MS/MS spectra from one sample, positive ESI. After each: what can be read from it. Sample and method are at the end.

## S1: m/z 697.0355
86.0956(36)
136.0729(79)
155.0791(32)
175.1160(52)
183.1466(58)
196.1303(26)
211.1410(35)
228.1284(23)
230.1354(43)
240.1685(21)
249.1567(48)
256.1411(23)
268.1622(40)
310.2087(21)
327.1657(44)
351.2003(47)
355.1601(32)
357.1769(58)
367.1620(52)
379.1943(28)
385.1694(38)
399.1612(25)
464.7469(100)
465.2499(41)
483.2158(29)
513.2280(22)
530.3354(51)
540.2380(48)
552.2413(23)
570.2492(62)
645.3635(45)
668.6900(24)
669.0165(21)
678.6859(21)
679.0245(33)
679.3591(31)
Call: Mass differences fit H2O to 679.0245. By mass alone: 86.0956 C5H12N+. No confident formula. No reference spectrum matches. Retention 226 s.

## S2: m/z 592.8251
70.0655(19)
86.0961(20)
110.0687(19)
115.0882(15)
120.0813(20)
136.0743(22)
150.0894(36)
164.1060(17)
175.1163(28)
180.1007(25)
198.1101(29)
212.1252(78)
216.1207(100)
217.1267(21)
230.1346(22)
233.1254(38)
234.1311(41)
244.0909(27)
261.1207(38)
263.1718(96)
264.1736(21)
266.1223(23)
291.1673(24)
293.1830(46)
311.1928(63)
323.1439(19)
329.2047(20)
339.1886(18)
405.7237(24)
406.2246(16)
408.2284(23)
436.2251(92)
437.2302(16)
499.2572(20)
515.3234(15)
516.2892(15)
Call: By mass alone: 120.0813 C8H10N+, 86.0961 C5H12N+, 70.0655 C4H8N+. No confident formula. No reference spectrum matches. Retention 226 s.

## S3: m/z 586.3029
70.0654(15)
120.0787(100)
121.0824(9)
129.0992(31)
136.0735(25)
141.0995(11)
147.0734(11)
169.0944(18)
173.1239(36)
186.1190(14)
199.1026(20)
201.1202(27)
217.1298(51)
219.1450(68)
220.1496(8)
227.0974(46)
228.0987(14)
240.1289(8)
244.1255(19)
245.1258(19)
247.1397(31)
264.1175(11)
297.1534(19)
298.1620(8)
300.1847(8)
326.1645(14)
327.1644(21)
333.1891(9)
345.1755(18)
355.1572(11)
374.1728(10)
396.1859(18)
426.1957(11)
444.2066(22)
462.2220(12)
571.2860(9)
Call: By mass alone: 70.0654 C4H8N+. No confident formula. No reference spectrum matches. Retention 232 s.

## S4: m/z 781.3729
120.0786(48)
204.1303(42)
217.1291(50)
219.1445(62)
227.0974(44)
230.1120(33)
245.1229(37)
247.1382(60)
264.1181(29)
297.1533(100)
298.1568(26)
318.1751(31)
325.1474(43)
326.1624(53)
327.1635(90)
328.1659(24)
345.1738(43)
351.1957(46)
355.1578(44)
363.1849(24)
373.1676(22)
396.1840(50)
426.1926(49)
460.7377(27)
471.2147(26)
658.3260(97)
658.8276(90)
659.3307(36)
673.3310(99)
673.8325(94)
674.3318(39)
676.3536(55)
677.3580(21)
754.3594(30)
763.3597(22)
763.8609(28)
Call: Mass differences fit H2O to 763.3597, HCN to 754.3594. No confident formula. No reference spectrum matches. Retention 236 s.

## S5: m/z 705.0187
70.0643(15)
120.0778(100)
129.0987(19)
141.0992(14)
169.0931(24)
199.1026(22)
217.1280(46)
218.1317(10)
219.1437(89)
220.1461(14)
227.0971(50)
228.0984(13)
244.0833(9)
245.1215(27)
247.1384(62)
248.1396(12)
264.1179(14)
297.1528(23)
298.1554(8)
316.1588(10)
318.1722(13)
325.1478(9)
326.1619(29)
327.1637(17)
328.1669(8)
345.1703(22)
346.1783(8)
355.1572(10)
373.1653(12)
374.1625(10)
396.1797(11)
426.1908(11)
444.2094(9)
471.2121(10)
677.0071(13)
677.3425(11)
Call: By mass alone: 70.0643 C4H8N+. No confident formula. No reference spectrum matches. Retention 241 s.

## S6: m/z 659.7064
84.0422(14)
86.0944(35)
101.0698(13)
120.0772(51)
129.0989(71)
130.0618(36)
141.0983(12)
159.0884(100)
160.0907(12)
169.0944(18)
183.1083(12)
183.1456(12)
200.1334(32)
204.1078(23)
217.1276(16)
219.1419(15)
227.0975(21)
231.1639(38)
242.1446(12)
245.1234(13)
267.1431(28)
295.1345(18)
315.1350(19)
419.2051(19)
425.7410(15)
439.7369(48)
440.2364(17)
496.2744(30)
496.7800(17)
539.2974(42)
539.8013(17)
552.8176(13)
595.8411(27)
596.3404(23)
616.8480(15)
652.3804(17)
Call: By mass alone: 101.0698 C4H9N2O+. No confident formula. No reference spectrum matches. Retention 243 s.

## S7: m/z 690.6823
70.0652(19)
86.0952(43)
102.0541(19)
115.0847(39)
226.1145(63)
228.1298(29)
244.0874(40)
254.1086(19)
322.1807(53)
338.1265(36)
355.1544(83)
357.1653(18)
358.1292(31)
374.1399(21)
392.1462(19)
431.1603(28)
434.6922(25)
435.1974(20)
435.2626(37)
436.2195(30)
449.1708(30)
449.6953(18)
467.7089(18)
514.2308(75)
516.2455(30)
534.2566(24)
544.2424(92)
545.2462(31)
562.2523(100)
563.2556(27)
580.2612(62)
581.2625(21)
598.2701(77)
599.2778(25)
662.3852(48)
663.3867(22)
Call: By mass alone: 102.0541 C4H8NO2+, 86.0952 C5H12N+, 70.0652 C4H8N+. No confident formula. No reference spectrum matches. Retention 243 s.

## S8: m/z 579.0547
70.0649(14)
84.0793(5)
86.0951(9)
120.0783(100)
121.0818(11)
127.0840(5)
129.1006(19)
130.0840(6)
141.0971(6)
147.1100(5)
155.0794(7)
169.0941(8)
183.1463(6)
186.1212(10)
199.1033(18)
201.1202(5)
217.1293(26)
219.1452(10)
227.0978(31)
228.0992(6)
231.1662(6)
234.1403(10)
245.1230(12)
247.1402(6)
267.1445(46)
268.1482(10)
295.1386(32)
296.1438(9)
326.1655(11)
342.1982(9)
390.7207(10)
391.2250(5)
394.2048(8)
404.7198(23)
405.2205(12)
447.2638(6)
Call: By mass alone: 86.0951 C5H12N+, 70.0649 C4H8N+. No confident formula. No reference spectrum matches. Retention 244 s.

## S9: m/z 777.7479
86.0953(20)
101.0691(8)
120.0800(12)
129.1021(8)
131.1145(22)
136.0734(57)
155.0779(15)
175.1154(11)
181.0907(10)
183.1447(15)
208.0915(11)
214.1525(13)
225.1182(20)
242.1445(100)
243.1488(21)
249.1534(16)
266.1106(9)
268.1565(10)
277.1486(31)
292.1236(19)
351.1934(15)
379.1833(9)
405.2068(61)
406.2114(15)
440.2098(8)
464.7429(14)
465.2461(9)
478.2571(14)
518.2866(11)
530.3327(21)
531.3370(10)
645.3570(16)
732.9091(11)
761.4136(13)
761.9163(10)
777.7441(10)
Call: By mass alone: 120.0800 C8H10N+, 86.0953 C5H12N+. No confident formula. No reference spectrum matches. Retention 244 s.

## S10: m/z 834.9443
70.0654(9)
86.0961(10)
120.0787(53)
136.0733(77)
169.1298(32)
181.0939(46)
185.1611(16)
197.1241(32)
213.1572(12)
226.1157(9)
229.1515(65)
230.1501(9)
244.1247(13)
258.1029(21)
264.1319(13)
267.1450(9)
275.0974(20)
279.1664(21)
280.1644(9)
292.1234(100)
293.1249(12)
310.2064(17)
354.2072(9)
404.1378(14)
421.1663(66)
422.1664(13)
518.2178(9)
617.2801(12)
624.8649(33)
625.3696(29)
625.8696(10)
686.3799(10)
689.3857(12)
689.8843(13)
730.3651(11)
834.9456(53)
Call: By mass alone: 86.0961 C5H12N+, 70.0654 C4H8N+. No confident formula. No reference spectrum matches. Retention 247 s.

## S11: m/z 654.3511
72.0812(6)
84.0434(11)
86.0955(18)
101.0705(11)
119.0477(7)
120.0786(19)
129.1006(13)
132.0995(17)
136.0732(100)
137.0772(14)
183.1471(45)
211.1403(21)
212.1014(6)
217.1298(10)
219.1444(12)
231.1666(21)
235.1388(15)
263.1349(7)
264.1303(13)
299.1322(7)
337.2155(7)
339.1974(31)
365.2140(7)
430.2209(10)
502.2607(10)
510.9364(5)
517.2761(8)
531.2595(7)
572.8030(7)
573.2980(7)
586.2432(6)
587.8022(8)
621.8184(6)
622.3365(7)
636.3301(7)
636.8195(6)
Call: By mass alone: 101.0705 C4H9N2O+, 86.0955 C5H12N+, 72.0812 C4H10N+. No confident formula. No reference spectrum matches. Retention 250 s.

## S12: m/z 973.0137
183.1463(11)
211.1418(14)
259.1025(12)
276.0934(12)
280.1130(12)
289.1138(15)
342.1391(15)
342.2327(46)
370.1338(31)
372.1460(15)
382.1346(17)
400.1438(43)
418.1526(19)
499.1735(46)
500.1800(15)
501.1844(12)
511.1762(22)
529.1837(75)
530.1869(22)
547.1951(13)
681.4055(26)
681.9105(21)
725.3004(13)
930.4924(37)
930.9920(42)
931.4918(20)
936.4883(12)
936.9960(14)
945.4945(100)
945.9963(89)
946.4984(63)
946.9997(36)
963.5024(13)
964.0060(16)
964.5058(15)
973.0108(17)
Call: Mass differences fit HCN to 945.9963, 2 H2O to 936.9960. No confident formula. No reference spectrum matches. Retention 258 s.

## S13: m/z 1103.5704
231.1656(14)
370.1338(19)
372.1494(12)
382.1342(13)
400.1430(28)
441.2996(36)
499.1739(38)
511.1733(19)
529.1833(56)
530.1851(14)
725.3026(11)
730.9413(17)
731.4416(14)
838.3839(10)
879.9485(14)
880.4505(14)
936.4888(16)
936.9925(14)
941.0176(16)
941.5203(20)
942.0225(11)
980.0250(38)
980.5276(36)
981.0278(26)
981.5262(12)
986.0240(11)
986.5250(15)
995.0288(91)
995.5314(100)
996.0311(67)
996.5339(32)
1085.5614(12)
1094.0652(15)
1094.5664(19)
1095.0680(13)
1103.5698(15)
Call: Mass differences fit H2O to 1085.5614, C6H10O5 to 941.5203. No confident formula. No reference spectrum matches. Retention 261 s.

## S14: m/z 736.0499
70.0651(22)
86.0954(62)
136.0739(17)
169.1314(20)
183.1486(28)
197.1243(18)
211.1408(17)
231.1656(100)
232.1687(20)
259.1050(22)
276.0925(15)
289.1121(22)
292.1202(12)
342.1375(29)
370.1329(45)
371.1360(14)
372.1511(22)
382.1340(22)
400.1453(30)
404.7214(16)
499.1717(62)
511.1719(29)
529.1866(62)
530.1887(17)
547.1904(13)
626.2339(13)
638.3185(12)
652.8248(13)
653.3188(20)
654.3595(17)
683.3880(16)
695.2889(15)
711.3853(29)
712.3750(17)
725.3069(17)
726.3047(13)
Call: By mass alone: 86.0954 C5H12N+, 70.0651 C4H8N+. No confident formula. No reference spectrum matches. Retention 262 s.

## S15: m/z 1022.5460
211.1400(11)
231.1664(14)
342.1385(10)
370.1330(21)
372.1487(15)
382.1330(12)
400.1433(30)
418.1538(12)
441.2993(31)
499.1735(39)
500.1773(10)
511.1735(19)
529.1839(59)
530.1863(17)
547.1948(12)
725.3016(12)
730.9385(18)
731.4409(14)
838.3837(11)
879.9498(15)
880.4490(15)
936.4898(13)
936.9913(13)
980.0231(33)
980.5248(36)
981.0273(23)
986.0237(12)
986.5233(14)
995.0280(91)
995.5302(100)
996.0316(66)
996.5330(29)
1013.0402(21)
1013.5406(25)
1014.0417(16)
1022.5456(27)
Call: Mass differences fit HCN to 995.5302, 2 H2O to 986.5233. No confident formula. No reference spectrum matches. Retention 263 s.

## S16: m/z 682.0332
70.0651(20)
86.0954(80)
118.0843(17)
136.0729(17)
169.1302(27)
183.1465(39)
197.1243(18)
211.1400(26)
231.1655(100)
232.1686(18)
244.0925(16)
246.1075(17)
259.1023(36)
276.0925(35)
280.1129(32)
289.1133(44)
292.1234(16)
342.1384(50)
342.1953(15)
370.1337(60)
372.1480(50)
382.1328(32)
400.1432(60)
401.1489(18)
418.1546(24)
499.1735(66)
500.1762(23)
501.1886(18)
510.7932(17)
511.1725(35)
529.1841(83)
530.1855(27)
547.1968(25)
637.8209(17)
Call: By mass alone: 86.0954 C5H12N+, 70.0651 C4H8N+. No confident formula. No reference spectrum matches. Retention 263 s.

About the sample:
Organism or sample type: Mus musculus
Acquired on: impact
Method: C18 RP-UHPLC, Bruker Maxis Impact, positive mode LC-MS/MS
